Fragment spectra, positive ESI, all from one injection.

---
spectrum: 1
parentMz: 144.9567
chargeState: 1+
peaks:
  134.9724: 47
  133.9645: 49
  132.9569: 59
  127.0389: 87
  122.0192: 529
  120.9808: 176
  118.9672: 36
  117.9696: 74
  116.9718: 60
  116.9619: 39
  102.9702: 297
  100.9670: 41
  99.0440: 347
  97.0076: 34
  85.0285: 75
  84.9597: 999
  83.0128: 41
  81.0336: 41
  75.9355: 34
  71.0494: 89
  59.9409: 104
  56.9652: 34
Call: Likely inorganic or metal-containing ion. This scan alone may not settle the call. Confidence 0.78. Observed at 0.2 min.

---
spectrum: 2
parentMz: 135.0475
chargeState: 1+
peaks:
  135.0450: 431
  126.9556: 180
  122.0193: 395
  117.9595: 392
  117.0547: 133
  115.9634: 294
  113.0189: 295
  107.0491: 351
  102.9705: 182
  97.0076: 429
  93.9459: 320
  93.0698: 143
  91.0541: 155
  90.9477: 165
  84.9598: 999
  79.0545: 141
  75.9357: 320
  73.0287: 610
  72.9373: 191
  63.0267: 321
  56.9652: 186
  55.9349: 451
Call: Fragments: 73.0287 C3H5O2+, 63.0267 C2H7S+. Best ion formula, uncertain: C5H11O2S+. Much of the strong signal is not assigned to this ion. Observed at 0.3 min.

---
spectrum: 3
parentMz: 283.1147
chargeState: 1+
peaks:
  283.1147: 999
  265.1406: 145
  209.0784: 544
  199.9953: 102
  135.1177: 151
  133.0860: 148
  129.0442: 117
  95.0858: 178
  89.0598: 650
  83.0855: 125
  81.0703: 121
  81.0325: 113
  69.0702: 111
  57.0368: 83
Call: Ion C12H20NaO6+, likely [M+Na]+ of C12H20O6; structure open. Confidence 0.70. Observed at 2.0 min.
Structure candidates for C12H20O6 [M+Na]+, most likely first: 1,2,3-tripropanoylglycerol, CCC(=O)OCC(COC(=O)CC)OC(=O)CC: 32%; other: 68%

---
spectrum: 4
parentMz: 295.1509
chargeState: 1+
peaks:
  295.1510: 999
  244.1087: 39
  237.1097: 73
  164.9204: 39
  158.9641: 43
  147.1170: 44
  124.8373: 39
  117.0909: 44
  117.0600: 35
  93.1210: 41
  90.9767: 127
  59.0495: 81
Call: Best ion formula, uncertain: C14H24NaO5+. This scan alone may not settle the call. Observed at 2.0 min.

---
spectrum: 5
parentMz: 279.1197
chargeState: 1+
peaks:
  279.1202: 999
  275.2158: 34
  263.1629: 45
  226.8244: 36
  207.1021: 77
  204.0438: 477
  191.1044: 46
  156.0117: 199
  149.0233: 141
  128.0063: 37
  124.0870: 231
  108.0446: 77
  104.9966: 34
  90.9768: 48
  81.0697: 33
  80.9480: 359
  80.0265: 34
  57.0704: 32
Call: Best ion formula, uncertain: C13H20NaO5+. This ion alone may not settle the call. Observed at 2.1 min.

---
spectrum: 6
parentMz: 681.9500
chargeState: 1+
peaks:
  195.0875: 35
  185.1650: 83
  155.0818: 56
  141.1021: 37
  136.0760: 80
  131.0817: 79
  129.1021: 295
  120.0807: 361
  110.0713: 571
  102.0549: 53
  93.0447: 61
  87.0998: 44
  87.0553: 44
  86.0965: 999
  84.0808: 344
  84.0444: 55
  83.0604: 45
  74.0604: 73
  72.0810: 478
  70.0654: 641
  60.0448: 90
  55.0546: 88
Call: Unassigned. Observed at 2.1 min.

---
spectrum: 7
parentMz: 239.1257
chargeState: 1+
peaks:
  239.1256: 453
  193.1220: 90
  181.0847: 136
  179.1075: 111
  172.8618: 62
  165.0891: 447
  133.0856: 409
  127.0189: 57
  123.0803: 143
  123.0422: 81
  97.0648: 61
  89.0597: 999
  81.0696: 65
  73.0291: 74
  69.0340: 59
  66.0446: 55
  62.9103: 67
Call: Not annotated. Observed at 2.1 min.

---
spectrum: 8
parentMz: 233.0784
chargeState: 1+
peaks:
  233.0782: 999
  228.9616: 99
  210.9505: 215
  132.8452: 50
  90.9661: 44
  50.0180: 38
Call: Best ion formula, uncertain: C11H14NaO4+. This ion alone may not settle the call. Observed at 2.1 min.

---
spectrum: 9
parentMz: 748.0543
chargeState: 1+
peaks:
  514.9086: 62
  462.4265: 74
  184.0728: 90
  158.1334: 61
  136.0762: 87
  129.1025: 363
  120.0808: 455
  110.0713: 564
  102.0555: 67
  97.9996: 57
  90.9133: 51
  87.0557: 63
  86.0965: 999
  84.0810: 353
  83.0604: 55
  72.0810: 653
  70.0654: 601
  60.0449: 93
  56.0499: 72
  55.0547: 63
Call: No annotation. Observed at 2.1 min.

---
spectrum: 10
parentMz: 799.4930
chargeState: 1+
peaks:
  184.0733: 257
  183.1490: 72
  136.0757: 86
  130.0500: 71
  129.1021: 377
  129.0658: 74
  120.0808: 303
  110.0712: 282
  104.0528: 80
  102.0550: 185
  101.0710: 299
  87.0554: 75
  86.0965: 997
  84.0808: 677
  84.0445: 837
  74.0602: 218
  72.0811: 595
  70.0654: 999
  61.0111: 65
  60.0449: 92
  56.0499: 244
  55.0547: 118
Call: No annotation. Observed at 2.2 min.

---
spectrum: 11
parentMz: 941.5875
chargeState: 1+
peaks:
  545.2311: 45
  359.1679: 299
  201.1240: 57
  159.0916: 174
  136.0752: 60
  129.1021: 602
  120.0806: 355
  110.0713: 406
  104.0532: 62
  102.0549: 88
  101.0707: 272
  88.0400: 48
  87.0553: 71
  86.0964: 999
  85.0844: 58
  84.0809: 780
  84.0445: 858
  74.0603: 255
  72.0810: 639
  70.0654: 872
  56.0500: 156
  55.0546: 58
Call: Unassigned. Observed at 2.3 min.

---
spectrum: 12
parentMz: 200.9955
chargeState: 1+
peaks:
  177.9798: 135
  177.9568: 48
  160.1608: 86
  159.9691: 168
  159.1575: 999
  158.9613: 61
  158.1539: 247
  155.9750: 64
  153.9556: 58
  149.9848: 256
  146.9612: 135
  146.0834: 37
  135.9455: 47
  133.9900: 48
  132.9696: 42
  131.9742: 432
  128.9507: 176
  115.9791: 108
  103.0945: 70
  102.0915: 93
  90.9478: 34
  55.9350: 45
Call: Likely inorganic or metal-containing ion. Confidence 0.80. Observed at 2.3 min.

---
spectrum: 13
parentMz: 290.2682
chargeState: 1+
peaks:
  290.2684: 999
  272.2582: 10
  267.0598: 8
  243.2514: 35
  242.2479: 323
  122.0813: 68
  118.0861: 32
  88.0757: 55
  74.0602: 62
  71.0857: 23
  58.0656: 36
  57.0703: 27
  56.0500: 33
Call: Assigned ions: 242.2479 C15H32NO+, 122.0813 C4H12NO3+, 88.0757 C4H10NO+, 74.0602 C3H8NO+, 58.0656 C3H8N+, 56.0500 C3H6N+. Tentatively N,N-bis(2-hydroxyethyl)dodecan-1-amine oxide, CCCCCCCCCCCC[N+]([O-])(CCO)CCO or a related isomer (C16H35NO3, [M+H]+). Class: Organonitrogen compounds. Confidence 0.51. Observed at 2.3 min.
Structure candidates for C16H35NO3 [M+H]+, most likely first: N,N-bis(2-hydroxyethyl)dodecan-1-amine oxide, CCCCCCCCCCCC[N+]([O-])(CCO)CCO: 31%; other: 69%

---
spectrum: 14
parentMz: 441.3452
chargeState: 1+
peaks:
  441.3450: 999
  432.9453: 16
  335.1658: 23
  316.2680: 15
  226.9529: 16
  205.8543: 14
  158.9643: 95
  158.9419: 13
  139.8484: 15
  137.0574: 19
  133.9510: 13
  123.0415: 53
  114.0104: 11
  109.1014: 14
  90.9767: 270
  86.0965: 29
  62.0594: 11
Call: The ion is C26H46N2NaO2+. This ion alone may not settle the call. Observed at 2.4 min.

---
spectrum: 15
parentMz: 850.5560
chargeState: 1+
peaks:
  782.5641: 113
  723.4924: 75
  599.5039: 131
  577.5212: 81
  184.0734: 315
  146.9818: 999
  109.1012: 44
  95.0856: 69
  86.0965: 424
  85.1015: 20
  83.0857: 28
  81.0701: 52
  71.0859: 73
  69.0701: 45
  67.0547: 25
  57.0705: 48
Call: Not annotated. Observed at 2.4 min.

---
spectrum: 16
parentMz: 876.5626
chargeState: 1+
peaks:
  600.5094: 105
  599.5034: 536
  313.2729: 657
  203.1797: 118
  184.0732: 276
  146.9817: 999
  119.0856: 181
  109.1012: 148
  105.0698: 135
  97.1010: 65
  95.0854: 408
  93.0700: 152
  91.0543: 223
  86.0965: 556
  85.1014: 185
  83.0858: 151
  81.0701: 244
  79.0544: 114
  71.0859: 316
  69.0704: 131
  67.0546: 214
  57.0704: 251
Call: No confident match or formula. Observed at 2.4 min.

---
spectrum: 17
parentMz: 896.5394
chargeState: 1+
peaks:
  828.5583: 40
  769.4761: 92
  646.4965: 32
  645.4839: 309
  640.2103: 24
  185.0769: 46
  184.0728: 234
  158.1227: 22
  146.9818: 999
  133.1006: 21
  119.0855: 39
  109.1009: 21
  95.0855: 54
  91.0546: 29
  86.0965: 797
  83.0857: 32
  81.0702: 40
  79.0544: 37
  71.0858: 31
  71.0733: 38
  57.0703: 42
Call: Unknown. Observed at 2.4 min.

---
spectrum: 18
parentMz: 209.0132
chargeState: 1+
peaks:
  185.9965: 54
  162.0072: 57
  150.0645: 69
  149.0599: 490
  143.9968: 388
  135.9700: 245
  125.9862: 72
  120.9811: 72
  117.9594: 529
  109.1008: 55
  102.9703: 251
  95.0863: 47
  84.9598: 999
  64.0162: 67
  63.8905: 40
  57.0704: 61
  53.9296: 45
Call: Likely inorganic or metal-containing ion. Confidence 0.80. Observed at 2.5 min.

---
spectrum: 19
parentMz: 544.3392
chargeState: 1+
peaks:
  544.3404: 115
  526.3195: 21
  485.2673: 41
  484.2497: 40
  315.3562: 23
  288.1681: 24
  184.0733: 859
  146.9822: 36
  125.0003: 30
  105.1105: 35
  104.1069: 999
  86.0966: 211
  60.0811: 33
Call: A weak lead: LPC 20:4, C28H50NO7P, [M+H]+. Confidence 0.61. Observed at 2.5 min.

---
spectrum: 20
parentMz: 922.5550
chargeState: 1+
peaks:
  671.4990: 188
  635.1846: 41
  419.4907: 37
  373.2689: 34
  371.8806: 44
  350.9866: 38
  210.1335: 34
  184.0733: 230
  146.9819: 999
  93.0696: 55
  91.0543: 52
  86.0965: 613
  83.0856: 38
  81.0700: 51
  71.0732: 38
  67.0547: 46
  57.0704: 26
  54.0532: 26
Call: Best ion formula, uncertain: C51H82NNaO10P+. This ion alone may not settle the call. Confidence 0.56. Observed at 2.5 min.

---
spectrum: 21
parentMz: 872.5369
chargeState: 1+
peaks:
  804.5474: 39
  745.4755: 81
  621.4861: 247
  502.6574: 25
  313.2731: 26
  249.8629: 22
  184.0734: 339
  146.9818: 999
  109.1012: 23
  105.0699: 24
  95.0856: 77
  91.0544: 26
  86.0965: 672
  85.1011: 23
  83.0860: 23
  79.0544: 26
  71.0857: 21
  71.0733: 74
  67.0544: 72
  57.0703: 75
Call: Unassigned. Observed at 2.6 min.

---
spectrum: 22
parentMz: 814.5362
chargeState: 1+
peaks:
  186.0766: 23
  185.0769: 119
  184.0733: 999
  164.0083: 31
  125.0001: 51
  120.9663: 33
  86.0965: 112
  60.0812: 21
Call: Main product ions: 184.0733 C5H15NO4P+, 86.0965 C5H12N+. Best ion formula, uncertain: C47H77NO8P+. Confidence 0.67. Observed at 3.1 min.
